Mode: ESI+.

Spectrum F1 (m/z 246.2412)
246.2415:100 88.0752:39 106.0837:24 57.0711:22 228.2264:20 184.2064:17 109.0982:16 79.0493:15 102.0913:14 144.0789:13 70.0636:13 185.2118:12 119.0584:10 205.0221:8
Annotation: C14H32NO2+; most likely C14H31NO2 as [M+H]+. No structure assigned. It comes off at 1.7 min.

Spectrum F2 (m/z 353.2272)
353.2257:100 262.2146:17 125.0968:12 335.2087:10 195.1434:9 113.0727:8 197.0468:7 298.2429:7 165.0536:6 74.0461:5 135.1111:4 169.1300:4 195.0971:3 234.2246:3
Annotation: Low-mass fragments fit 135.1111 C5H15N2O2+, 125.0968 C8H13O+. It comes off at 1.7 min.

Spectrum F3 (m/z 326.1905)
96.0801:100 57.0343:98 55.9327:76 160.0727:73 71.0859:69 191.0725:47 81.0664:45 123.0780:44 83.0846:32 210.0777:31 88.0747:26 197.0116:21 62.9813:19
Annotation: Low-mass fragments fit 88.0747 C4H10NO+, 83.0846 C6H11+, 71.0859 C5H11+, 57.0343 C3H5O+. It comes off at 1.7 min.

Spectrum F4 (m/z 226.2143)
55.0541:100[C4H7+] 79.0540:52[C6H7+] 67.0525:39[C5H7+] 65.0398:23[C5H5+] 57.0351:21 95.0856:18[C7H11+] 111.0668:15 93.0558:15 69.0722:14 68.0491:14[C4H6N+] 59.0483:14[C3H7O+] 110.0981:10 169.0577:6 212.0975:5
Annotation: Tentative composition C14H28NO+. A better scan would help confirm this. (p = 0.78). It comes off at 1.8 min.
Structure candidates for C14H27NO [M+H]+, most likely first: 0.22 azacyclopentadecan-2-one, O=C1CCCCCCCCCCCCCN1; 0.78 other

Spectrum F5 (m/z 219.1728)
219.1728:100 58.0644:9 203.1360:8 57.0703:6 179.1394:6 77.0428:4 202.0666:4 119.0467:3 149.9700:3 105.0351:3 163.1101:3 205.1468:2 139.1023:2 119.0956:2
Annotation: Tentative composition C15H23O+. A better scan would help confirm this. It comes off at 1.8 min.

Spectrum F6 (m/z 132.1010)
58.0662:100[C3H8N+ loss of C3H6O2] 77.0383:21 65.0385:14[C5H5+ loss of CH9NO2] 92.0248:12 59.0701:10 91.0567:9 51.0228:9[C4H3+ loss of C2H11NO2] 63.0239:8[C5H3+ loss of CH11NO2] 115.0520:6 73.0306:6 90.0456:5 57.0593:5 62.9262:4
Annotation: Ion formula C6H14NO2+; adduct and structure open. A better scan would help confirm this. (p = 0.98). It comes off at 1.8 min.
Structure candidates, most likely first: 0.17 (2-hydroxy-3-oxopropyl)-trimethylazanium, C[N+](C)(C)CC(O)C=O as [M]+; 0.13 Beta-alanine betaine, C[N+](C)(C)CCC(=O)[O-] as [M+H]+; 0.70 other

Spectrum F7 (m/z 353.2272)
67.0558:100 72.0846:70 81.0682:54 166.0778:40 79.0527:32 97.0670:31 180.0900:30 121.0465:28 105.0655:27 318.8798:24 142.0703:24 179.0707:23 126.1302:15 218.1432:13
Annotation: Tentative composition C18H34NaO5+. A better scan would help confirm this. Some main peaks are unassigned, so the spectrum may be mixed. It comes off at 1.8 min.

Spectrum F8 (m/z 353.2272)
353.2289:100[C18H34NaO5+ precursor] 335.2160:14[C18H32NaO4+ loss of H2O] 336.2201:4 337.2127:2 58.0654:2 319.2025:1 267.0455:1 80.0733:1 278.2416:1
Annotation: Tentative composition C18H34NaO5+. A better scan would help confirm this. (p = 0.79). It comes off at 1.8 min.

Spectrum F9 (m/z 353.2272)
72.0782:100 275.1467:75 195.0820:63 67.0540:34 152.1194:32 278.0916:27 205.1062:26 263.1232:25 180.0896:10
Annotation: Tentative composition C18H34NaO5+. A better scan would help confirm this. Some main peaks are unassigned, so the spectrum may be mixed. It comes off at 1.8 min.

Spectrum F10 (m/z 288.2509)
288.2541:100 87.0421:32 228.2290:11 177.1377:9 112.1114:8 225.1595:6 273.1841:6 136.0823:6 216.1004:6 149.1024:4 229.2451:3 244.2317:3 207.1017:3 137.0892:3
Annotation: Tentative composition C16H34NO3+. A better scan would help confirm this. It comes off at 1.8 min.

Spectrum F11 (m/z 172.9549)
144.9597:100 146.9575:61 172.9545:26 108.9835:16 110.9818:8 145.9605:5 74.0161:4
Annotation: Likely inorganic or metal-containing ion. (p = 0.80). It comes off at 1.8 min.

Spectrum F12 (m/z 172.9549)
74.0144:100 108.9836:91 75.0222:23 110.9795:21 109.9905:11 146.9544:7 144.9609:7[C6H3Cl2+ loss of CO] 77.0404:5
Annotation: Tentative composition C7H3Cl2O+. (p = 0.60). It comes off at 1.9 min.
Structure candidates for C7H4Cl2O2 [M+H-H2O]+, most likely first: 0.45 2,6-dichlorobenzoic acid, O=C(O)c1c(Cl)cccc1Cl; 0.55 other

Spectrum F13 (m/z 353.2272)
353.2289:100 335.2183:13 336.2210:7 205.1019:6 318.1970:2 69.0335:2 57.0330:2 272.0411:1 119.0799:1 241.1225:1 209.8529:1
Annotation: Tentative composition C18H34NaO5+. A better scan would help confirm this. It comes off at 1.9 min.

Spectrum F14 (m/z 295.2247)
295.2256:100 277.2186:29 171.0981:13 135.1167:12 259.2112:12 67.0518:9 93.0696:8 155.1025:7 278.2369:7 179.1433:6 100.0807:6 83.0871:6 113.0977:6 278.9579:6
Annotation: Tentative composition C18H31O3+. It comes off at 1.9 min.

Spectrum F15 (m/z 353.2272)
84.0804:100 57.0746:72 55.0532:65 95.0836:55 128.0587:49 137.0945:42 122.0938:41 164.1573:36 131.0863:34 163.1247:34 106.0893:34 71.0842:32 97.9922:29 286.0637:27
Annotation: Low-mass fragments fit 84.0804 C5H10N+, 71.0842 C5H11+, 55.0532 C4H7+. It comes off at 1.9 min.

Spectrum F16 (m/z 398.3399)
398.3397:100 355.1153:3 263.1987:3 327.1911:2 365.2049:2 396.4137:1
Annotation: Tentative composition C27H44NO+. It comes off at 1.9 min.

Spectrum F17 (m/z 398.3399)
398.3402:100[C27H44NO+ precursor] 98.0961:54[C6H12N+] 99.1025:11 328.2893:11 159.1111:8 150.1332:7 203.1356:7 161.1286:6 135.1169:3[C10H15+] 337.2238:3
Annotation: [M+H]+ of C27H43NO; best candidate, uncertain: Solanidine, CC1CCC2C(C)C3C(CC4C5CC=C6CC(O)CCC6(C)C5CCC43C)N2C1. Likely class: Steroids and steroid derivatives. (p = 0.61). It comes off at 1.9 min.
Structure candidates for C27H43NO [M+H]+, most likely first: 0.61 Solanidine, CC1CCC2C(C)C3C(CC4C5CC=C6CC(O)CCC6(C)C5CCC43C)N2C1; 0.11 CC1CCC2C(C)C3C(CC4C5CCC6=CC(O)CCC6(C)C5CCC43C)N2C1; 0.28 other

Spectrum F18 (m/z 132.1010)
58.0653:100[C3H8N+ loss of C3H6O2] 59.0715:17 105.0693:14 60.0802:13[C3H10N+ loss of C3H4O2] 91.0517:11 102.0456:11 77.0391:9 52.0287:7 65.0404:6 106.0758:6
Annotation: Ion formula C6H14NO2+; adduct and structure open. A better scan would help confirm this. (p = 0.98). It comes off at 1.9 min.
Structure candidates, most likely first: 0.17 (2-hydroxy-3-oxopropyl)-trimethylazanium, C[N+](C)(C)CC(O)C=O as [M]+; 0.13 Beta-alanine betaine, C[N+](C)(C)CCC(=O)[O-] as [M+H]+; 0.70 other

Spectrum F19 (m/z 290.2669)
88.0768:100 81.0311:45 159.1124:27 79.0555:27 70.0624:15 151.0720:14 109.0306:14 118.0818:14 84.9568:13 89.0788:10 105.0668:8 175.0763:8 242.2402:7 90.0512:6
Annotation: Ion formula C16H36NO3+; adduct and structure open. A better scan would help confirm this. It comes off at 2.0 min.

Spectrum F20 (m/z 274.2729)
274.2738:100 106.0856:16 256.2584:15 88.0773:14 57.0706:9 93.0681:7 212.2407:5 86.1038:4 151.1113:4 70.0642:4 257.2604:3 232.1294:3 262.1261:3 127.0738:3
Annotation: C16H36NO2+; most likely C16H35NO2 as [M+H]+. No structure assigned. It comes off at 2.0 min.

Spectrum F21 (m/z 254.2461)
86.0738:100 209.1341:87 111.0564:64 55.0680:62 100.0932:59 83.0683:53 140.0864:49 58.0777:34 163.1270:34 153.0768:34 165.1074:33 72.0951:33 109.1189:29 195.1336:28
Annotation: Ion formula C16H32NO+; adduct and structure open. A better scan would help confirm this. Some main peaks are unassigned, so the spectrum may be mixed. It comes off at 2.0 min.

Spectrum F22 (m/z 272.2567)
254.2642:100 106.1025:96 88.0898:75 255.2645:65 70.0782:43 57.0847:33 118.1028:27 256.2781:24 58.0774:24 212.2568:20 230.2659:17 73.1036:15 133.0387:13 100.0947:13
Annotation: Tentative composition C16H34NO2+. A better scan would help confirm this. Some main peaks are unassigned, so the spectrum may be mixed. It comes off at 2.0 min.

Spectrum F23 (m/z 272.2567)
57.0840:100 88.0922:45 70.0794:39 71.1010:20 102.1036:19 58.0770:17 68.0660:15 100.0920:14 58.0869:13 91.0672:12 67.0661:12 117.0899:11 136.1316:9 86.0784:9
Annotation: Tentative composition C16H34NO2+. A better scan would help confirm this. Some main peaks are unassigned, so the spectrum may be mixed. It comes off at 2.0 min.

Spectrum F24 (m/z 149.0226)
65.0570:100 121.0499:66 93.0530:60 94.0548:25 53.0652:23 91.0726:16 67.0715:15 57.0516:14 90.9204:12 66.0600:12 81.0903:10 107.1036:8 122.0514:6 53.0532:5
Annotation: Tentative composition C8H5O3+. A better scan would help confirm this. Some main peaks are unassigned, so the spectrum may be mixed. It comes off at 2.0 min.

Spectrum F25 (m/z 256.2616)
57.0694:100[C4H9+] 144.9623:44 88.0746:35[C4H10NO+] 226.0970:23 200.1407:23 80.0526:19 197.0901:13 202.0831:12 55.0522:9 111.0458:8 71.0642:7
Annotation: C16H34NO+; most likely C16H33NO as [M+H]+. No structure assigned. (p = 0.70). It comes off at 2.1 min.

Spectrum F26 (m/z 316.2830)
87.0433:100[C4H7O2+] 88.0766:55[C4H10NO+] 70.0652:43[C4H8N+] 57.0713:34[C4H9+] 102.0943:24 71.0864:21[C5H11+] 81.0671:14 60.0429:13[C2H6NO+] 119.0849:13[C9H11+] 72.9978:12 157.0986:9 89.0461:7 58.0735:5 256.2622:5[C16H34NO+ loss of C2H4O2]
Annotation: Ion formula C18H38NO3+; adduct and structure open. A better scan would help confirm this. (p = 0.95). It comes off at 2.1 min.

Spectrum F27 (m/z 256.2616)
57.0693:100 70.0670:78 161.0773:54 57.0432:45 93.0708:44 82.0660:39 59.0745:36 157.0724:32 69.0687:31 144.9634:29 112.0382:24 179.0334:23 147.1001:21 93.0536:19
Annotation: Ion formula C16H34NO+; adduct and structure open. A better scan would help confirm this. Some main peaks are unassigned, so the spectrum may be mixed. It comes off at 2.1 min.

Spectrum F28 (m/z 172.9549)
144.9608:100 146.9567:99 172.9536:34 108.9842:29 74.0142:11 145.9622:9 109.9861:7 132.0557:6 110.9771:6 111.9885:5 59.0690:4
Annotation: Likely inorganic or metal-containing ion. (p = 0.80). It comes off at 2.2 min.

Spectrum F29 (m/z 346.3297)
346.3302:100[C20H44NO3+ precursor] 284.2949:34[C18H38NO+ loss of C2H6O2] 88.0743:22[C4H10NO+] 285.2949:9 57.0322:8[C3H5O+] 132.1003:4[C6H14NO2+] 177.9489:4 174.9539:3 70.0639:3[C4H8N+] 102.0903:3[C5H12NO+] 331.2757:2 214.2491:2 328.3366:2
Annotation: Tentatively 2-[2-(2-hydroxyethoxy)ethyl-tetradecylamino]ethanol, CCCCCCCCCCCCCCN(CCO)CCOCCO or a related isomer (C20H43NO3, [M+H]+). (p = 0.50). It comes off at 2.2 min.
Structure candidates for C20H43NO3 [M+H]+, most likely first: 0.50 2-[2-(2-hydroxyethoxy)ethyl-tetradecylamino]ethanol, CCCCCCCCCCCCCCN(CCO)CCOCCO; 0.50 other

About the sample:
Source: Antarctic bacteria
Acquired on: Agilent QTOF
This injection: treatment: sodium nitroprusside (SNP); medium: SCA
Study: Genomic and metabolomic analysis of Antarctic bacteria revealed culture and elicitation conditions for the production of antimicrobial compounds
